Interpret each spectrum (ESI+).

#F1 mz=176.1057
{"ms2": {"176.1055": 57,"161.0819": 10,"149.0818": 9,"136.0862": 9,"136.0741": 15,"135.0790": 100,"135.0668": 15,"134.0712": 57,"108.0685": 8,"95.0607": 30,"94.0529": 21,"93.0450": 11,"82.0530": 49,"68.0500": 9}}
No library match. No formula scored well. Fragments with one fitting formula: 135.0668 C6H7N4+, 134.0712 C7H8N3+, 68.0500 C4H6N+. Retention time: 50 s.

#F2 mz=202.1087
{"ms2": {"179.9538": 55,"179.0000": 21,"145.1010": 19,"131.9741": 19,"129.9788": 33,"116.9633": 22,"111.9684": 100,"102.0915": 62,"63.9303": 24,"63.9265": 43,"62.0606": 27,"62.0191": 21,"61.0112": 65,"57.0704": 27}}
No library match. No formula scored well. Fragments with one fitting formula: 145.1010 C11H13+, 102.0915 C5H12NO+, 62.0606 C2H8NO+, 57.0704 C4H9+. Retention time: 50 s.

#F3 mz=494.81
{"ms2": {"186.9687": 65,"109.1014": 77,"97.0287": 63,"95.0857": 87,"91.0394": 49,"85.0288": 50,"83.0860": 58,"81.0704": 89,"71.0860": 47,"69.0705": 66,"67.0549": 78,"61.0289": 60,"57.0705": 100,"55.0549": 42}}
Reads as inorganic or metal-containing ion. This scan alone may not settle the call. Confidence 0.57. Retention time: 50 s.

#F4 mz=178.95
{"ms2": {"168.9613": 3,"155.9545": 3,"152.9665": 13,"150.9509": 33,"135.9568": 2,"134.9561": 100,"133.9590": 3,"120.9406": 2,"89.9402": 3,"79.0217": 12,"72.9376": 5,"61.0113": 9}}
Reads as inorganic or metal-containing ion. Confidence 0.80. Retention time: 51 s.

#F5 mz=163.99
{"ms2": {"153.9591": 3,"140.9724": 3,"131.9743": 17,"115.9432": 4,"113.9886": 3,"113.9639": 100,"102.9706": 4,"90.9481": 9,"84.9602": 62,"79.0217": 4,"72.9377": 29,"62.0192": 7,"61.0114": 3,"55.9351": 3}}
Reads as inorganic or metal-containing ion. Confidence 0.80. Retention time: 51 s.

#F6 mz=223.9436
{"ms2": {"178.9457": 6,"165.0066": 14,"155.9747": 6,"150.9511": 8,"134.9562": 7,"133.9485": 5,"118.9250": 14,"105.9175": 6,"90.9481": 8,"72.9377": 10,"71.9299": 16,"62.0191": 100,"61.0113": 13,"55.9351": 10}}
Reads as inorganic or metal-containing ion. Confidence 0.80. Retention time: 52 s.

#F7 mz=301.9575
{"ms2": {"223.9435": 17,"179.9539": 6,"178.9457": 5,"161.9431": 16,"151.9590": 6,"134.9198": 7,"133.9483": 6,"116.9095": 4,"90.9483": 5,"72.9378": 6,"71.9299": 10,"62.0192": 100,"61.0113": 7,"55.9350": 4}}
Reads as inorganic or metal-containing ion. Confidence 0.80. Retention time: 52 s.

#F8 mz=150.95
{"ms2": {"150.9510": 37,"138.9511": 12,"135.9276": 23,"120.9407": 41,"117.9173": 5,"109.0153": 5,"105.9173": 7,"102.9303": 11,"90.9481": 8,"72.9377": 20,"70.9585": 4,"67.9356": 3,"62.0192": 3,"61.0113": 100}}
Reads as inorganic or metal-containing ion. Confidence 0.80. Retention time: 52 s.

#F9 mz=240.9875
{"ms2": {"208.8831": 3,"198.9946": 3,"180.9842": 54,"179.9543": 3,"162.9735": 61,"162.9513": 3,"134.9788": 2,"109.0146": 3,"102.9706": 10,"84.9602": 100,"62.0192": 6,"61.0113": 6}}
Reads as inorganic or metal-containing ion. Confidence 0.80. Retention time: 52 s.

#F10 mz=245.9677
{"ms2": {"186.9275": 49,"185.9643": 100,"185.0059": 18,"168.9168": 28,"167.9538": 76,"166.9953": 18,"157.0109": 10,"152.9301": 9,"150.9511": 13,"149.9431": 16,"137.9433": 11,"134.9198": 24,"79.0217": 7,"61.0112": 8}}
Reads as inorganic or metal-containing ion. Confidence 0.80. Retention time: 53 s.

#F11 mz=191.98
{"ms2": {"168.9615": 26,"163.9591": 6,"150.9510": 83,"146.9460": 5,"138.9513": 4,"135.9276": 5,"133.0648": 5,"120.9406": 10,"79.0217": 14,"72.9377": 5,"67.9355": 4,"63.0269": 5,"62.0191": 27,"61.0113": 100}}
Reads as inorganic or metal-containing ion. Confidence 0.80. Retention time: 53 s.

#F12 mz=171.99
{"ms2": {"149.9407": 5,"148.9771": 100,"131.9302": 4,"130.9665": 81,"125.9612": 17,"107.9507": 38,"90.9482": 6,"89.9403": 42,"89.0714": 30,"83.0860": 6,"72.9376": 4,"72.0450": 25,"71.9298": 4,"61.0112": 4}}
Reads as inorganic or metal-containing ion. Confidence 0.80. Retention time: 53 s.

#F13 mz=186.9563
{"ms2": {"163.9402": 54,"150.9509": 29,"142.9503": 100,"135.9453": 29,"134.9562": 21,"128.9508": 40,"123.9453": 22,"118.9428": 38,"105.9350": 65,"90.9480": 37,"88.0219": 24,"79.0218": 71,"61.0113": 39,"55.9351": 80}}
Reads as inorganic or metal-containing ion. Confidence 0.80. Retention time: 53 s.

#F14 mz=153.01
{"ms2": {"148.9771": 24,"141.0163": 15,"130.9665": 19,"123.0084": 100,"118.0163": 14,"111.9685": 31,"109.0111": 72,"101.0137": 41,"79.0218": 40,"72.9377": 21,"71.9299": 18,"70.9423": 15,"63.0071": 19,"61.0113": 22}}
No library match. No formula scored well. Retention time: 53 s.

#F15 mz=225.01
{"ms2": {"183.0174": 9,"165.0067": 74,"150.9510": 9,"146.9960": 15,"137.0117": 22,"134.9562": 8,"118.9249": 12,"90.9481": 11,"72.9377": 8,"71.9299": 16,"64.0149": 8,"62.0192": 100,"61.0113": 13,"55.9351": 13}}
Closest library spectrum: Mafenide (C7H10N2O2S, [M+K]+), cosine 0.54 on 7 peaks; too weak to name it. No formula scored well. Retention time: 54 s.

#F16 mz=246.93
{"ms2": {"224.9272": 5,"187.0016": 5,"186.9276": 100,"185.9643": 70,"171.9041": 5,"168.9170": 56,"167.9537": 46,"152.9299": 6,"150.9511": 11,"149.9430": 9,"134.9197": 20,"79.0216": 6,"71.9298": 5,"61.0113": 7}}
Reads as inorganic or metal-containing ion. Confidence 0.80. Retention time: 54 s.

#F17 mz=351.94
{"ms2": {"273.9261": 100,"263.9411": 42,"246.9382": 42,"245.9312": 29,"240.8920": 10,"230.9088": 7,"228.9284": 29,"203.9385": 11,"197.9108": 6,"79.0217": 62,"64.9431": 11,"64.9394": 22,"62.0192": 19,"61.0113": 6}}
Reads as inorganic or metal-containing ion. Confidence 0.80. Retention time: 54 s.

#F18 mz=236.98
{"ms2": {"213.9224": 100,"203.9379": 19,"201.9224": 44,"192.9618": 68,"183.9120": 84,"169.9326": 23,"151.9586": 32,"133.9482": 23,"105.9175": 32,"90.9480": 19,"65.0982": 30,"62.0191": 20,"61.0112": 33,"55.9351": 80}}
Reads as inorganic or metal-containing ion. Confidence 0.80. Retention time: 54 s.

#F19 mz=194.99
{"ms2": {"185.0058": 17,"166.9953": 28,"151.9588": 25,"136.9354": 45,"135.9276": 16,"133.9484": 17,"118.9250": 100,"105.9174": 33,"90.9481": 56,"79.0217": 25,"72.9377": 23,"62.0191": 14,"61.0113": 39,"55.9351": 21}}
Reads as inorganic or metal-containing ion. Confidence 0.80. Retention time: 54 s.

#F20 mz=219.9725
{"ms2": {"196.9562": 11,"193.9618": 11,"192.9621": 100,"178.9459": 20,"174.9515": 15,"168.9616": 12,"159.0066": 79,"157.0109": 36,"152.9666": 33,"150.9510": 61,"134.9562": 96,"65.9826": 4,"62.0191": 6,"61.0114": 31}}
Reads as inorganic or metal-containing ion. Confidence 0.80. Retention time: 54 s.

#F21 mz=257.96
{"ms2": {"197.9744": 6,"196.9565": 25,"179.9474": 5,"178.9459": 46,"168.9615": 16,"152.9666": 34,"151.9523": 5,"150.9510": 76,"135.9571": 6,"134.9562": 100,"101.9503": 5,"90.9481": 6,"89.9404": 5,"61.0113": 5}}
Reads as inorganic or metal-containing ion. Confidence 0.80. Retention time: 55 s.

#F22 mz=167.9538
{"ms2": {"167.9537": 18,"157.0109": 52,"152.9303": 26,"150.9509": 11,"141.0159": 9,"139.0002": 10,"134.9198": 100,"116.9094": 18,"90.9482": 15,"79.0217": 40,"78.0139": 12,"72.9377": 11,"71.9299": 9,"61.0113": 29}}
Probably not a sample metabolite as such: iron adduct ion, FeC2H8O3S+. Confidence 0.97. Retention time: 56 s.

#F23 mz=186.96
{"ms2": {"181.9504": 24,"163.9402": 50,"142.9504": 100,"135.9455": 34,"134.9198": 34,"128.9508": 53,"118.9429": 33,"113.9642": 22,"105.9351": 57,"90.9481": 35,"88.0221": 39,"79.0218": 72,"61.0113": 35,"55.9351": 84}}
Reads as inorganic or metal-containing ion. Confidence 0.80. Retention time: 57 s.

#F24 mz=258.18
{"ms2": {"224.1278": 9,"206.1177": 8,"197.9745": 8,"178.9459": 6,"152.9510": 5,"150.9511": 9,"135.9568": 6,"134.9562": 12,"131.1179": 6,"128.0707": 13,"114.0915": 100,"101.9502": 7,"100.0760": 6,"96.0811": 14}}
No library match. No formula scored well. Fragments with one fitting formula: 131.1179 C6H15N2O+, 128.0707 C6H10NO2+, 114.0915 C6H12NO+, 100.0760 C5H10NO+, 96.0811 C6H10N+. Retention time: 57 s.

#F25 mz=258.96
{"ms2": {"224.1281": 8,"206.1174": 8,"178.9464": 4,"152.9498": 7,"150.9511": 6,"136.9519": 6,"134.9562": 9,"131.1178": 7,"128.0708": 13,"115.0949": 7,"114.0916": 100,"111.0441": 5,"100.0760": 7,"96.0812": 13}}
Reads as inorganic or metal-containing ion. This scan alone may not settle the call. Confidence 0.78. Retention time: 57 s.

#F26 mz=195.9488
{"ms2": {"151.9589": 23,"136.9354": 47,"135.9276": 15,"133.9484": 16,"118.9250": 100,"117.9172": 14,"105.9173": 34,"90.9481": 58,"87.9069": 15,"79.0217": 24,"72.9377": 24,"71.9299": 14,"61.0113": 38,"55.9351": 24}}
Reads as inorganic or metal-containing ion. Confidence 0.80. Retention time: 58 s.

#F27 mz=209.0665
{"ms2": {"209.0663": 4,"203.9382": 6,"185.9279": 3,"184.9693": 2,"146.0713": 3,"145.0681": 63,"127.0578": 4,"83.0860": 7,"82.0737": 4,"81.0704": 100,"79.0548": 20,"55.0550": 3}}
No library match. No formula scored well. Retention time: 59 s.

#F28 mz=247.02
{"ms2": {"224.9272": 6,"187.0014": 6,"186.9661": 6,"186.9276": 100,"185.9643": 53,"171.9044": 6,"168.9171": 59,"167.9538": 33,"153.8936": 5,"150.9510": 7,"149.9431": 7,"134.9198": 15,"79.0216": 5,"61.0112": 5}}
Reads as inorganic or metal-containing ion. Confidence 0.80. Retention time: 60 s.

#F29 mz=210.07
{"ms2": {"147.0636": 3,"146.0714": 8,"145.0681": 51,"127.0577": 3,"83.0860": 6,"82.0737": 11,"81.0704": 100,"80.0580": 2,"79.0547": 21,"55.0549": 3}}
Ion formula probably C8H17O2S2+. What was isolated is the M+1 isotope of that ion. Confidence 0.71. Retention time: 60 s.

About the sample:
Organism: Euphorbiaceae
Instrument: Q-Exactive Plus
Preparation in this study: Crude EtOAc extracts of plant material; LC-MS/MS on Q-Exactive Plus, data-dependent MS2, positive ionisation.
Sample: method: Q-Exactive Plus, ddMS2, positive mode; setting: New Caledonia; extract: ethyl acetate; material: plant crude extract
Dataset: New Caledonian Euphorbiaceae part2
